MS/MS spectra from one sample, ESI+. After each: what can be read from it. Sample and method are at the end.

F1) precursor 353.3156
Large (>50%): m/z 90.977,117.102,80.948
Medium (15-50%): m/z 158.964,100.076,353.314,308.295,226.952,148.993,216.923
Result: Precursor loses CH3NO to 308.295. By mass alone: 117.102 C5H13N2O+, 100.076 C5H10NO+. Retention time: 328 s.

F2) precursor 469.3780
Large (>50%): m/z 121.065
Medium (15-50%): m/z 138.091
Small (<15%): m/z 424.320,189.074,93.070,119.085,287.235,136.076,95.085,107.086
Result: Peaks explained: 424.320 C28H42NO2+, 138.091 C8H12NO+, 136.076 C8H10NO+, 121.065 C8H9O+, 119.085 C9H11+, 93.070 C7H9+. Ion C30H49N2O2+, likely [M+NH4]+ of C30H45NO2; structure open. Retention time: 371 s.

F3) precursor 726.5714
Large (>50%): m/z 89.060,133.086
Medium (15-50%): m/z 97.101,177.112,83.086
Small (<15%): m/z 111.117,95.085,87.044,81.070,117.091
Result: Peaks explained: 111.117 C8H15+, 97.101 C7H13+, 95.085 C7H11+, 87.044 C4H7O2+, 83.086 C6H11+, 81.070 C6H9+. Tentatively CCCCCCCCC=CCCCCCCCCOCCOCCOCCOCCOCCOCCOCCOCCOCCOCCO or a related isomer (C38H76O11, [M+NH4]+). Class: Organooxygen compounds. Retention time: 417 s.
Chance of each structure for C38H76O11 [M+NH4]+: CCCCCCCCC=CCCCCCCCCOCCOCCOCCOCCOCCOCCOCCOCCOCCOCCO, p=62% | other, p=38%

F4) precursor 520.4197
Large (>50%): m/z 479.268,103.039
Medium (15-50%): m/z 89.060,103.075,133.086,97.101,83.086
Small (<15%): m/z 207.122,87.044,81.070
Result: Fragment formulas: 207.122 C9H19O5+, 103.075 C5H11O2+, 103.039 C4H7O3+, 97.101 C7H13+, 87.044 C4H7O2+, 83.086 C6H11+. Ion C28H58NO7+, likely [M+NH4]+ of C28H54O7; structure open. Retention time: 418 s.

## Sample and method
Sample origin: Homo sapiens
MS platform: Q Exactive
Extract: methanol-water (1:1)
Clinical group: no disease reported
Material: tooth powder
Method: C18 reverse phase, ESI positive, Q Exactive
Project: phase2 1000 teeth
